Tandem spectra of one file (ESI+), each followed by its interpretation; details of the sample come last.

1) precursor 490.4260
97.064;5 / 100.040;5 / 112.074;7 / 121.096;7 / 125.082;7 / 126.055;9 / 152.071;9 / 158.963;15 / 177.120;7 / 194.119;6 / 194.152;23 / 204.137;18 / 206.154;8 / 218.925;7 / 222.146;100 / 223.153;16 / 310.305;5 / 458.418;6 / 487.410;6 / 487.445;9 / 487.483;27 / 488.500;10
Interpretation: Fragments with one fitting formula: 152.071 C8H10NO2+, 126.055 C6H8NO2+, 121.096 C4H13N2O2+, 100.040 C4H6NO2+. Elutes at 10.0 min.

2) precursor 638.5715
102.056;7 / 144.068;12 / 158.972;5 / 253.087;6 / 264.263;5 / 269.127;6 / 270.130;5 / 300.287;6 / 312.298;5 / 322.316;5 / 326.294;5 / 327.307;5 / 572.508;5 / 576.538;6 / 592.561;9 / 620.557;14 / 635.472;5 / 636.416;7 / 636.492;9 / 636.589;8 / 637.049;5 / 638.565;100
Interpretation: Tentatively the lipid Cer 39:2;O4 (C39H75NO5, [M+H]+). Elutes at 10.0 min.

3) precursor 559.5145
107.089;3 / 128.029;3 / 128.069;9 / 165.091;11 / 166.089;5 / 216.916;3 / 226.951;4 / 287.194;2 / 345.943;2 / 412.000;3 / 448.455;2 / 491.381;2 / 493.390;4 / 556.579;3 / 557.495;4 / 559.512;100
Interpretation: Ion formula C34H68N2NaO2+; adduct and structure open. Another ion of the same compound would help confirm this. Elutes at 9.9 min.

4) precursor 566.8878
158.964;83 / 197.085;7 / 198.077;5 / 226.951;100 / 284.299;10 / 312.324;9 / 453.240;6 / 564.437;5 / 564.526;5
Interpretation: Likely inorganic or metal-containing ion. A better scan would help confirm this. Elutes at 10.5 min.

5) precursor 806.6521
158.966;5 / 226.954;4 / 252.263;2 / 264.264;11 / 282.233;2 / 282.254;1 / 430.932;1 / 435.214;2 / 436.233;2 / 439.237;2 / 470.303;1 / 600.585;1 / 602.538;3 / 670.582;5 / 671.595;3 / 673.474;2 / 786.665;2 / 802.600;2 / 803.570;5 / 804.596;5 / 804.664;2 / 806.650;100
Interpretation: Ion formula probably C48H88NO8+. A better scan would help confirm this. Elutes at 10.2 min.

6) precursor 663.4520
383.143;12 / 439.201;41 <C26H32O4P+> / 440.204;10 / 495.140;5 / 495.264;100 <C30H40O4P+> / 496.268;37 / 497.273;5 / 551.326;49 <C34H48O4P+> / 552.328;15 / 553.320;5 / 607.381;20 / 608.385;8 / 660.533;6 / 663.456;6 <C42H64O4P+ precursor>
Interpretation: Likely Tris(2,4-di-tert-butylphenyl)phosphate, CC(C)(C)c1ccc(OP(=O)(Oc2ccc(C(C)(C)C)cc2C(C)(C)C)Oc2ccc(C(C)(C)C)cc2C(C)(C)C)c(C(C)(C)C)c1 (C42H63O4P, [M+H]+). Likely class: Organic phosphoric acids and derivatives. Elutes at 9.8 min.
Structure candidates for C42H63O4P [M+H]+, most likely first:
Tris(2,4-di-tert-butylphenyl)phosphate, CC(C)(C)c1ccc(OP(=O)(Oc2ccc(C(C)(C)C)cc2C(C)(C)C)Oc2ccc(C(C)(C)C)cc2C(C)(C)C)c(C(C)(C)C)c1, p=83%
other, p=17%

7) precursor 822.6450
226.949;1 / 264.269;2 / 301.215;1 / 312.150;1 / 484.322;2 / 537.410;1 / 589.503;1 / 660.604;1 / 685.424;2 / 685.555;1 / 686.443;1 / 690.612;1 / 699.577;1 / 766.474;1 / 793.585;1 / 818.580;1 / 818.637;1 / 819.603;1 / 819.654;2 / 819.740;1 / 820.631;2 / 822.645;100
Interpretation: Ion formula probably C46H89NNaO9+. A better scan would help confirm this. Elutes at 10.1 min.

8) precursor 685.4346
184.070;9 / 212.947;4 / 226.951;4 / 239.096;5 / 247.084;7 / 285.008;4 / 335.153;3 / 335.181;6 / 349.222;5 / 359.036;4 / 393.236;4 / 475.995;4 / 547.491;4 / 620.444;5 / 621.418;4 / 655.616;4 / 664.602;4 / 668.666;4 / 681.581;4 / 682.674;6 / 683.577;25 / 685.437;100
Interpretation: Likely siloxane background ion. A better scan would help confirm this. Elutes at 10.3 min.

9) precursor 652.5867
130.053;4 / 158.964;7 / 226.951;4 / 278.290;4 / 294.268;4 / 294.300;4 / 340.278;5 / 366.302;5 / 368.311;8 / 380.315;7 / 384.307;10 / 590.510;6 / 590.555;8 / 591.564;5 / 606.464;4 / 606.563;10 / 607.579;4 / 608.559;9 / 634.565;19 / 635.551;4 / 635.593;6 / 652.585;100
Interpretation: Ion formula probably C40H78NO5+. Elutes at 10.4 min.

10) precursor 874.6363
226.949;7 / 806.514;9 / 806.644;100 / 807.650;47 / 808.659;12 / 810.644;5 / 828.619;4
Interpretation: Ion formula probably C49H89NNaO10+. Another ion of the same compound would help confirm this. Elutes at 10.2 min.

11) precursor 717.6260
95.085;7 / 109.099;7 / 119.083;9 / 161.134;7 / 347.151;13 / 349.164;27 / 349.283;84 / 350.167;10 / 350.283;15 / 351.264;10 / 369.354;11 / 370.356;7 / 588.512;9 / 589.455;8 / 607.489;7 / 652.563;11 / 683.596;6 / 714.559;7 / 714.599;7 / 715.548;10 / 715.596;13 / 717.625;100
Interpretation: Fragments with one fitting formula: 95.085 C7H11+. Elutes at 10.0 min.

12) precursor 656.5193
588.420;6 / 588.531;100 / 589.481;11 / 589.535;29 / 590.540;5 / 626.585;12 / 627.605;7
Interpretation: Likely inorganic or metal-containing ion. Elutes at 9.9 min.

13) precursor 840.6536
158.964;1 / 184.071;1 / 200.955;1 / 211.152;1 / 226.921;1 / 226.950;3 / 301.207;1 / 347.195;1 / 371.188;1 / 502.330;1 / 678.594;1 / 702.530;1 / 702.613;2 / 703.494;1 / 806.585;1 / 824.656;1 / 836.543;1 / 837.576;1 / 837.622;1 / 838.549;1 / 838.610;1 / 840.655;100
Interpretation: Ion formula probably C48H90NO10+. A better scan would help confirm this. Elutes at 9.8 min.

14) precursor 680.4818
147.119;11 / 200.952;9 / 439.192;30 / 440.190;8 / 495.268;100 <C30H40O4P+> / 496.268;40 / 497.247;8 / 551.243;8 / 551.324;68 <C34H48O4P+> / 552.322;19 <C33H47NO4P+> / 553.211;8 / 553.334;8 / 607.393;54 <C38H56O4P+ (loss of C4H11N)> / 608.398;26 / 612.513;19 / 613.524;12 / 663.460;14 / 665.446;9 / 677.553;12 / 677.651;8 / 678.510;9 / 678.585;11
Interpretation: Likely Tris(2,4-di-tert-butylphenyl)phosphate, CC(C)(C)c1ccc(OP(=O)(Oc2ccc(C(C)(C)C)cc2C(C)(C)C)Oc2ccc(C(C)(C)C)cc2C(C)(C)C)c(C(C)(C)C)c1 (C42H63O4P, [M+NH4]+). Likely class: Organic phosphoric acids and derivatives. A better scan would help confirm this. Elutes at 9.9 min.
Structure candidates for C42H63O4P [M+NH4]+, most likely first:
Tris(2,4-di-tert-butylphenyl)phosphate, CC(C)(C)c1ccc(OP(=O)(Oc2ccc(C(C)(C)C)cc2C(C)(C)C)Oc2ccc(C(C)(C)C)cc2C(C)(C)C)c(C(C)(C)C)c1, p=75%
other, p=25%

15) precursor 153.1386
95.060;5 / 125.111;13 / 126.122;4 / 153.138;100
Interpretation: Ion formula C9H17N2+; adduct and structure open. Elutes at 10.2 min.

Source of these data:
Source given for the study: animalia
Mass spectrometer: maXis
Preparation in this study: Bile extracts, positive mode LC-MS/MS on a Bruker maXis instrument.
Method: positive mode LC-MS/MS, maXis
Material: bile
Title: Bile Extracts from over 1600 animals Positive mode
